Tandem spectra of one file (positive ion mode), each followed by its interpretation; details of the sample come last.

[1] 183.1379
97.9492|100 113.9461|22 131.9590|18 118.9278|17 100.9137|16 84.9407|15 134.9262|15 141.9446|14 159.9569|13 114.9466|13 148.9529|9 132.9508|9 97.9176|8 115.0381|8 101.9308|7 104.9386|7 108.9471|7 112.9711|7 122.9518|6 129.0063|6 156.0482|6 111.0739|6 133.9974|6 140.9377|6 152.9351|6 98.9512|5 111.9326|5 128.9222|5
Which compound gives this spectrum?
Best ion formula, uncertain: C11H19O2+. Some main peaks are unassigned, so the spectrum may be mixed. Elutes at 107 s.

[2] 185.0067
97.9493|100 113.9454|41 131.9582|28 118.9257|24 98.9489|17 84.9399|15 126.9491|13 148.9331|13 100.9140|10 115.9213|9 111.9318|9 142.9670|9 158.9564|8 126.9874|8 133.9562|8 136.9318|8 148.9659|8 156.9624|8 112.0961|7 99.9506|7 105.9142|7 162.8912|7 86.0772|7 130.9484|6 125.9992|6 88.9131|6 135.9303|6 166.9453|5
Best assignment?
Likely inorganic or metal-containing ion. Elutes at 99 s.

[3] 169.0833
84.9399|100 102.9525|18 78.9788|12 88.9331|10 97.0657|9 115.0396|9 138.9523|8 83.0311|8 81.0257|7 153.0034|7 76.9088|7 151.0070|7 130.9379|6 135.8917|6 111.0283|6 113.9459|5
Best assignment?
No annotation. Elutes at 182 s.

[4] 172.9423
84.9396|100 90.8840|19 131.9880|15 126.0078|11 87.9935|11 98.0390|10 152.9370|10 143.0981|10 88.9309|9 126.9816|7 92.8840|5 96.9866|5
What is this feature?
Likely inorganic or metal-containing ion. Elutes at 81 s.

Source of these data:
Instrument: maXis
Run type: blank
Method: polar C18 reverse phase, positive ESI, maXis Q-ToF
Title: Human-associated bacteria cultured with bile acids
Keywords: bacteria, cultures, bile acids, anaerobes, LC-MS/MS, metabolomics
